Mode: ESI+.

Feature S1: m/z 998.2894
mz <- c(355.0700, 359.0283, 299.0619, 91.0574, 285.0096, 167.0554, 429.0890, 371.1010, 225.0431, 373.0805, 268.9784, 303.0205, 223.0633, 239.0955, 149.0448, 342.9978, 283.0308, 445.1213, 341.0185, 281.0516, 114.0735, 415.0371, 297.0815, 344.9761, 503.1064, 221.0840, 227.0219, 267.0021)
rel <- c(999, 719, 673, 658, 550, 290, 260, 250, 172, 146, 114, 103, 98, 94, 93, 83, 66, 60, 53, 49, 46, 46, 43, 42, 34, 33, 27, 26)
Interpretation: Likely siloxane background ion. Estimated probability 0.95. RT = 12.4 min

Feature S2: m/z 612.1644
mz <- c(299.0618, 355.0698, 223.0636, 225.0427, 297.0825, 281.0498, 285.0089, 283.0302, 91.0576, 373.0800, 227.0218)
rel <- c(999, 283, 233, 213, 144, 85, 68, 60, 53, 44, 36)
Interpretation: Likely siloxane background ion. Estimated probability 0.95. RT = 12.3 min

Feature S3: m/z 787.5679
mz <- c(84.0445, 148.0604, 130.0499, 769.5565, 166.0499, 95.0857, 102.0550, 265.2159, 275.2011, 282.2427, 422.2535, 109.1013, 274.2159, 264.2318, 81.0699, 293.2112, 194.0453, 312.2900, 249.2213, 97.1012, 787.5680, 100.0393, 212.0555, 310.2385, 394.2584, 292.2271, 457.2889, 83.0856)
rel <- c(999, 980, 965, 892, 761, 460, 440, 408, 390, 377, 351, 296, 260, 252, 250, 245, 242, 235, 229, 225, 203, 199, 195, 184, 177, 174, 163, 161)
label <- c("C4H6NO+", "C5H10NO4+", "C5H8NO3+", "C42H77N2O10+", "C8H8NO3+", "C7H11+", "C4H8NO2+", "C17H29O2+", "C18H27O2+", "C17H32NO2+", "C23H36NO6+", "C8H13+", "C18H28NO+", "C17H30NO+", "C6H9+", "C18H29O3+", "C9H8NO4+", "C19H38NO2+", "C17H29O+", "C7H13+", "precursor", "C4H6NO2+", "C9H10NO5+", "C18H32NO3+", "C22H36NO5+", "C18H30NO2+", NA, "C6H11+")
Interpretation: Best ion formula, uncertain: C42H79N2O11+. Estimated probability 0.61. RT = 12.5 min

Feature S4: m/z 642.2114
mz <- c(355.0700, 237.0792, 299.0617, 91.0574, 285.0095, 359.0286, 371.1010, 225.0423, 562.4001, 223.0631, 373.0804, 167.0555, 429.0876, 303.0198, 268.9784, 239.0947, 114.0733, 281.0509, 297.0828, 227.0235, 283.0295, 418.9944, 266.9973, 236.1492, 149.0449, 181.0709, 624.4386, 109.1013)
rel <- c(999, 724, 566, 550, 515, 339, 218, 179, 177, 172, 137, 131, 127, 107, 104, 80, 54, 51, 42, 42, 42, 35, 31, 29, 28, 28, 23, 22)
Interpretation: Likely siloxane background ion. Estimated probability 0.95. RT = 12.4 min

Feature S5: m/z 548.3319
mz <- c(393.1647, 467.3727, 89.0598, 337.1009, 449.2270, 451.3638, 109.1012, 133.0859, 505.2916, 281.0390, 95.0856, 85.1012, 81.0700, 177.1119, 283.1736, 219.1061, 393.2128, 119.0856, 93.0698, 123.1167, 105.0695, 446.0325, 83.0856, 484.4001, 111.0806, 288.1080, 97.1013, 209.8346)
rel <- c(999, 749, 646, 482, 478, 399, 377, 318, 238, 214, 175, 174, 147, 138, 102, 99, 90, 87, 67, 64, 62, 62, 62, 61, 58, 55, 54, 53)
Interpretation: By mass alone: 133.0859 C6H13O3+, 123.1167 C9H15+, 119.0856 C9H11+, 111.0806 C7H11O+, 109.1012 C8H13+, 105.0695 C8H9+, 97.1013 C7H13+, 95.0856 C7H11+, 93.0698 C7H9+, 89.0598 C4H9O2+, 85.1012 C6H13+, 83.0856 C6H11+, 81.0700 C6H9+. RT = 12.3 min

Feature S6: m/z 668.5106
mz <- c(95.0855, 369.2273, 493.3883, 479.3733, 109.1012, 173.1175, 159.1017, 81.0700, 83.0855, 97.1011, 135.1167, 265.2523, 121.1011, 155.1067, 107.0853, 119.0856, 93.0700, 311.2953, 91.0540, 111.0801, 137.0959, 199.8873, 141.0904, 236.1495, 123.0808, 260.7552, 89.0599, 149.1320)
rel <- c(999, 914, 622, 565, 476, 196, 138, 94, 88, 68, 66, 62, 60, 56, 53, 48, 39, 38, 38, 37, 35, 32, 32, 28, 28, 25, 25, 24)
label <- c("C7H11+", "C20H33O6+", "C30H53O5+", "C29H51O5+", "C8H13+", "C9H17O3+", "C8H15O3+", "C6H9+", "C6H11+", "C7H13+", "C10H15+", "C18H33O+", NA, "C9H15O2+", "C8H11+", "C9H11+", NA, NA, NA, NA, NA, NA, NA, NA, NA, NA, NA, NA)
Interpretation: Best ion formula, uncertain: C38H70NO8+. RT = 12.4 min

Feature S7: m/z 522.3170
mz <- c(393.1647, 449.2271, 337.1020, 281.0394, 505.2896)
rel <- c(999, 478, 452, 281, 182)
label <- c("C21H30O3PS+", "C25H38O3PS+", "C17H22O3PS+", NA, "C29H46O3PS+")
Interpretation: Best ion formula, uncertain: C29H49NO3PS+. This ion alone may not settle the call. Estimated probability 0.72. RT = 12.3 min

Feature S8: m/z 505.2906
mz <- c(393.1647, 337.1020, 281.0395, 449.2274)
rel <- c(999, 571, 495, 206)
label <- c("C21H30O3PS+", "C17H22O3PS+", "C13H14O3PS+", "C25H38O3PS+")
Interpretation: Best ion formula, uncertain: C29H46O3PS+. Estimated probability 0.73. RT = 12.3 min.
Possible structures for C29H45O3PS [M+H]+ (probability): CSP(=O)(Oc1ccc(C(C)(C)C)cc1C(C)(C)C)Oc1ccc(C(C)(C)C)cc1C(C)(C)C (in silico): 0.16 | none of these: 0.84

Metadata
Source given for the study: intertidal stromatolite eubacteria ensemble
MS platform: Q Exactive
Setting: stromatolite barrage pool
Method: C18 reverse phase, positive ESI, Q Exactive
Site: S5
Material: pool water (dissolved organic matter)
Extract: methanol (100%)
Study: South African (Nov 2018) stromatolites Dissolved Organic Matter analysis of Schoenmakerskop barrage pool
